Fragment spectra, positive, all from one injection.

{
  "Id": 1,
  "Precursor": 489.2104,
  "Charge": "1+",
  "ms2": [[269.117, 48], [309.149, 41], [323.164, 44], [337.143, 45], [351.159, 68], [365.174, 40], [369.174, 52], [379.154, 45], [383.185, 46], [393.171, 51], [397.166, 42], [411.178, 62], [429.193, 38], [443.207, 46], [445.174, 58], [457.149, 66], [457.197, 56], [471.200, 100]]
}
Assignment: Ion formula probably C26H33O9+. A better scan would help confirm this. Elutes at 6.8 min.

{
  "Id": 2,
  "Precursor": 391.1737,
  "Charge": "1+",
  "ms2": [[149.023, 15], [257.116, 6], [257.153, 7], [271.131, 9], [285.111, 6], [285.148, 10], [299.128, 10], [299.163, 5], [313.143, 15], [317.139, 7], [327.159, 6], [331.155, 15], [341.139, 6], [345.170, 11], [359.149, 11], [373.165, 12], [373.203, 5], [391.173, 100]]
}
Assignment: Ion C21H27O7+, likely [M+H]+ of C21H26O7; structure open. Elutes at 6.8 min.

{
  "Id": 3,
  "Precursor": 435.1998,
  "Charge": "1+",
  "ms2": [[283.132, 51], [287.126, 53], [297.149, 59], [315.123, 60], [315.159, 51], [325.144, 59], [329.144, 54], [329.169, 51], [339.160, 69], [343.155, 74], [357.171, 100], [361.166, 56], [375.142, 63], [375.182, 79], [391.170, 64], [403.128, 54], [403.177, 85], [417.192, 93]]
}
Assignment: Composition C23H31O8+; not identified further. A better scan would help confirm this. Elutes at 6.9 min.

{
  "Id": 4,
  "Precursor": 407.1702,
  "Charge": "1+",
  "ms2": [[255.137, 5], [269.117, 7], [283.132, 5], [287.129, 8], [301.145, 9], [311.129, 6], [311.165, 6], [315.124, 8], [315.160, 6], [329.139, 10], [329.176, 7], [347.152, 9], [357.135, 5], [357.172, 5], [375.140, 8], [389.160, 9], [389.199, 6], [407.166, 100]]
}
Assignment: Composition C21H27O8+; not identified further. A better scan would help confirm this. Elutes at 6.9 min.

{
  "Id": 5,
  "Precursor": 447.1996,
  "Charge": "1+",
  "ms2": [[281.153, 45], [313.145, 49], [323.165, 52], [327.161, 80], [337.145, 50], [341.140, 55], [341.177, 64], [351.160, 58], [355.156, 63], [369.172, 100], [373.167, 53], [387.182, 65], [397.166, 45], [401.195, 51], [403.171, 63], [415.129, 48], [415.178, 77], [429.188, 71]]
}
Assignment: Composition C24H31O8+; not identified further. A better scan would help confirm this. Elutes at 6.9 min.

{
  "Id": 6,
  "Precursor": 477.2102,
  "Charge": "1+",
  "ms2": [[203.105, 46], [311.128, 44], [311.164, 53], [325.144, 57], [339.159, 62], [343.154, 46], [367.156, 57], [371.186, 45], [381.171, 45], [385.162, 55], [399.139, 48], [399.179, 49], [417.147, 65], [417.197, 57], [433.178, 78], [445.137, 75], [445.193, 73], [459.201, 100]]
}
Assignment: Peaks explained: 459.201 C25H31O8+, 385.162 C22H25O6+, 339.159 C21H23O4+. Ion formula probably C25H33O9+. Elutes at 6.9 min.

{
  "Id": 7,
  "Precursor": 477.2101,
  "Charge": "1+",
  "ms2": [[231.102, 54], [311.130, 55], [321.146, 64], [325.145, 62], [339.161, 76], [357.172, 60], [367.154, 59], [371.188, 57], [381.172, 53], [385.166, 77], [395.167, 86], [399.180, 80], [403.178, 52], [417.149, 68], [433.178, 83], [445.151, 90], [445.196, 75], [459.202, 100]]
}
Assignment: Composition C25H33O9+; not identified further. A better scan would help confirm this. Elutes at 7.0 min.

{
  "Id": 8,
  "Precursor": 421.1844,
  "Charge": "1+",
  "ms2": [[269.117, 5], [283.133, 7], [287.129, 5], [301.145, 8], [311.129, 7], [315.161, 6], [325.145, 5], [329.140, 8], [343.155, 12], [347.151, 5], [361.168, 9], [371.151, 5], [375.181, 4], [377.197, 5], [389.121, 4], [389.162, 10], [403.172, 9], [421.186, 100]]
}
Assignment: Composition C22H29O8+; not identified further. A better scan would help confirm this. Elutes at 7.1 min.

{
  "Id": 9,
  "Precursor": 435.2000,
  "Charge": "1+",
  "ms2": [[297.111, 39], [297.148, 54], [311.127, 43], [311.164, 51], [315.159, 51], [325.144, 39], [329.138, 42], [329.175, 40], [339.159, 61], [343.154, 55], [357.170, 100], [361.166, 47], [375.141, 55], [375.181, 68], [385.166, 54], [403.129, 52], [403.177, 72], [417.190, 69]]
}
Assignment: Composition C23H31O8+; not identified further. A better scan would help confirm this. Elutes at 7.1 min.

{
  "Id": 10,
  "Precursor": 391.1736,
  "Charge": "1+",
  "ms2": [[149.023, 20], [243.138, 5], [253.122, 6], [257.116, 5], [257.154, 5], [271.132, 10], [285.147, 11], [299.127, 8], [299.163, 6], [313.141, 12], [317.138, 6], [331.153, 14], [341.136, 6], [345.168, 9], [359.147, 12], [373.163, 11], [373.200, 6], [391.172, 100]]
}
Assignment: Ion C21H27O7+, likely [M+H]+ of C21H26O7; structure open. Elutes at 7.1 min.
Candidates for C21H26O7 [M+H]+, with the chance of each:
- COC1=CC(O)C2CC3OC(=O)CC4C(C)=C(OC)C(=O)C(C2(C)C1=O)C34C, p=8%
- Salvinorin B, COC(=O)C1CC(O)C(=O)C2C1(C)CCC1C(=O)OC(c3ccoc3)CC12C, p=6%
- something else, p=86%

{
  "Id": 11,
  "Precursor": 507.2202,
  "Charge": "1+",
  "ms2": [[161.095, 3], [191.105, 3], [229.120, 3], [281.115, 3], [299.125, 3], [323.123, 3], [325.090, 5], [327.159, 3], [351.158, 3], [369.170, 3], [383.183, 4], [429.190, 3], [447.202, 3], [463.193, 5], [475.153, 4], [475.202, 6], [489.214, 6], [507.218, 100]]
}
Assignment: Ion formula probably C26H35O10+. A better scan would help confirm this. Elutes at 7.3 min.

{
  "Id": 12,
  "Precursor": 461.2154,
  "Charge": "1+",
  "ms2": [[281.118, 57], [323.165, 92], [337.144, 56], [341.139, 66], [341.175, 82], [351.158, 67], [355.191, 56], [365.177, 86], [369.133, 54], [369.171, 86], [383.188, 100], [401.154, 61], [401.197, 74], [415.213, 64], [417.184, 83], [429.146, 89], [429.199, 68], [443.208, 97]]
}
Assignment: Composition C25H33O8+; not identified further. A better scan would help confirm this. Elutes at 7.4 min.

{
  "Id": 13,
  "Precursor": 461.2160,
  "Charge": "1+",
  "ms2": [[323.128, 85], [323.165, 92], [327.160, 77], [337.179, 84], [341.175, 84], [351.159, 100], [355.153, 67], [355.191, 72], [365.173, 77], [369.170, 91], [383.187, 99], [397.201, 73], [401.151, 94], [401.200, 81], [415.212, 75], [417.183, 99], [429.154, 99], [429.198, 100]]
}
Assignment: Composition C25H33O8+; not identified further. A better scan would help confirm this. Elutes at 7.5 min.

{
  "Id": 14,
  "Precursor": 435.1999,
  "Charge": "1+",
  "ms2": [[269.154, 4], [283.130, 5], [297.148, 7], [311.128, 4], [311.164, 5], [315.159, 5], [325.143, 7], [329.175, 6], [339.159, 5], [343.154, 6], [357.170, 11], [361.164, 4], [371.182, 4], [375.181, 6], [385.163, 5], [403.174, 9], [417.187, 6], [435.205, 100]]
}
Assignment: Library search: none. No confident formula. Neutral losses: H2O to 417.187, CH4O to 403.174. Elutes at 7.6 min.

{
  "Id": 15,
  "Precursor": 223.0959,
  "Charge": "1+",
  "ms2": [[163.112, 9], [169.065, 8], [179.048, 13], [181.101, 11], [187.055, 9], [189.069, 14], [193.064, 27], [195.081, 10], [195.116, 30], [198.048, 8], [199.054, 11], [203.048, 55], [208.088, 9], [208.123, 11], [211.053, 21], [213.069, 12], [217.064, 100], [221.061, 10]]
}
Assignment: Composition C12H15O4+; not identified further. A better scan would help confirm this. Elutes at 7.9 min.

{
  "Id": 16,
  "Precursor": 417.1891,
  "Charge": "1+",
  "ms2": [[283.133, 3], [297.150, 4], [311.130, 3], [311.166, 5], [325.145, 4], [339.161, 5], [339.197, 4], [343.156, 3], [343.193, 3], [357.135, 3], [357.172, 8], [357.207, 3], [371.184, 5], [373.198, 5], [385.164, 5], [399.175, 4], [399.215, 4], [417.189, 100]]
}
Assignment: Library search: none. No confident formula. Neutral losses: CO2 to 373.198. Elutes at 8.0 min.

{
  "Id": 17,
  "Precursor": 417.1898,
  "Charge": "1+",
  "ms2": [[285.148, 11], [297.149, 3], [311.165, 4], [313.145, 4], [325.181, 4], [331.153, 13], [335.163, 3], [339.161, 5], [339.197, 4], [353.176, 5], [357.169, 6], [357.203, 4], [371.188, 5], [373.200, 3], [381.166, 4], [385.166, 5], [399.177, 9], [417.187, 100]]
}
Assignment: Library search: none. No confident formula. Neutral losses: H2O to 399.177, CO2 to 373.200, C5H8O4 to 285.148. Elutes at 8.3 min.

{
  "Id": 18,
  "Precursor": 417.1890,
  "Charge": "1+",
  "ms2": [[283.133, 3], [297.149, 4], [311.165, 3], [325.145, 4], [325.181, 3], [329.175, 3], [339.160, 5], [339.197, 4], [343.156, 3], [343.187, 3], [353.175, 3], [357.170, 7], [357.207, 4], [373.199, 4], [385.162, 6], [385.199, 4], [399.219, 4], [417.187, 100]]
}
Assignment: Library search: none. No confident formula. Neutral losses: CH4O to 385.162, CO2 to 373.199, C2H2O3 to 343.187. Elutes at 8.4 min.

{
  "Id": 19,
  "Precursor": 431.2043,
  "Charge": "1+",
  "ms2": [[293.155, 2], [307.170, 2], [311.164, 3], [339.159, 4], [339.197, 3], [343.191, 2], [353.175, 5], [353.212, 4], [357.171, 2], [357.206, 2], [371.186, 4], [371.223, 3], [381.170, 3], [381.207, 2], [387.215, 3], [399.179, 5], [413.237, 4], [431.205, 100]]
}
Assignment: Ion formula probably C24H31O7+. A better scan would help confirm this. Elutes at 8.7 min.

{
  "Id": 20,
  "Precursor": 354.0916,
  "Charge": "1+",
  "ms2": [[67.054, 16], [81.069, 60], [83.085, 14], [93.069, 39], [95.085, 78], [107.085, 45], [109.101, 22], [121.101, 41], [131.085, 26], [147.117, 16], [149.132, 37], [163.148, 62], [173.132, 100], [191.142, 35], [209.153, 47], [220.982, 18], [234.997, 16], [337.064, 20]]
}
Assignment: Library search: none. Candidate ion formulas, none certain: C17H21ClNO3S+, score 0.39. Neutral losses: NH3 to 337.064. By mass alone: 107.085 C8H11+, 95.085 C7H11+, 81.069 C6H9+. Elutes at 8.9 min.

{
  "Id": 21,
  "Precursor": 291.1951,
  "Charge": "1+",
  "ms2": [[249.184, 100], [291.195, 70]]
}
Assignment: Composition C18H27O3+; not identified further. A better scan would help confirm this. Elutes at 9.2 min.

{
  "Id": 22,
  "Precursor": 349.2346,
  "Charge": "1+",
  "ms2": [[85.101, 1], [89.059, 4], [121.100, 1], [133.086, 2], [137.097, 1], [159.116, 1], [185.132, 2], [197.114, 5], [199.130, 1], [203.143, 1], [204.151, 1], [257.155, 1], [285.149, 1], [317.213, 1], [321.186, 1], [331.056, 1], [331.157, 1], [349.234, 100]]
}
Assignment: Ion formula probably C19H34NaO4+. A better scan would help confirm this. Elutes at 9.7 min.

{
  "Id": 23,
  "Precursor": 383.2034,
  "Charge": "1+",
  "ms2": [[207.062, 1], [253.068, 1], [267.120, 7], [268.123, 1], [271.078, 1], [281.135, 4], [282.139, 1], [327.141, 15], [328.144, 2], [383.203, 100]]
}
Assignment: Fragment formulas: 327.141 C14H24NaO7+, 281.135 C13H22NaO5+, 267.120 C12H20NaO5+, 207.062 C9H12NaO4+. [M+Na]+ of C18H32O7, probably Tributyl citrate, CCCCOC(=O)CC(O)(CC(=O)OCCCC)C(=O)OCCCC. Likely class: Carboxylic acids and derivatives. Elutes at 9.8 min.
Candidates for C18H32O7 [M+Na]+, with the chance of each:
- Tributyl citrate, CCCCOC(=O)CC(O)(CC(=O)OCCCC)C(=O)OCCCC, p=86%
- tris(2-methylpropyl) 2-hydroxypropane-1,2,3-tricarboxylate, CC(C)COC(=O)CC(O)(CC(=O)OCC(C)C)C(=O)OCC(C)C, p=6%
- something else, p=8%

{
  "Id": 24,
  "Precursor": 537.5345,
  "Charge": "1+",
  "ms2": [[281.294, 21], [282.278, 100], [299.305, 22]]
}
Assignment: Likely N-[2-(hexadecanoylamino)ethyl]hexadecanamide, CCCCCCCCCCCCCCCC(=O)NCCNC(=O)CCCCCCCCCCCCCCC or a close isomer (C34H68N2O2, [M+H]+). Likely class: Fatty Acyls. Elutes at 11.0 min.
Candidates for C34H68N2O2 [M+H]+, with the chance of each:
- N-[2-(hexadecanoylamino)ethyl]hexadecanamide, CCCCCCCCCCCCCCCC(=O)NCCNC(=O)CCCCCCCCCCCCCCC, p=73%
- 2-hexyl-N-[2-(2-hexyldecanoylamino)ethyl]decanamide, CCCCCCCCC(CCCCCC)C(=O)NCCNC(=O)C(CCCCCC)CCCCCCCC, p=4%
- something else, p=23%

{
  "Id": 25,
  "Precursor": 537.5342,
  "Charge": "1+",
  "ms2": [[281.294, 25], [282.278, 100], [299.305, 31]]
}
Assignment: Peaks explained: 299.305 C18H39N2O+, 282.278 C18H36NO+. Likely N-[2-(hexadecanoylamino)ethyl]hexadecanamide, CCCCCCCCCCCCCCCC(=O)NCCNC(=O)CCCCCCCCCCCCCCC or a close isomer (C34H68N2O2, [M+H]+). Likely class: Fatty Acyls. Elutes at 11.2 min.
Candidates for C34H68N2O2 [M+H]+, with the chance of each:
- N-[2-(hexadecanoylamino)ethyl]hexadecanamide, CCCCCCCCCCCCCCCC(=O)NCCNC(=O)CCCCCCCCCCCCCCC, p=73%
- 2-hexyl-N-[2-(2-hexyldecanoylamino)ethyl]decanamide, CCCCCCCCC(CCCCCC)C(=O)NCCNC(=O)C(CCCCCC)CCCCCCCC, p=4%
- something else, p=23%

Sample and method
Source given for the study: environmental samples
MS platform: Q Exactive
Run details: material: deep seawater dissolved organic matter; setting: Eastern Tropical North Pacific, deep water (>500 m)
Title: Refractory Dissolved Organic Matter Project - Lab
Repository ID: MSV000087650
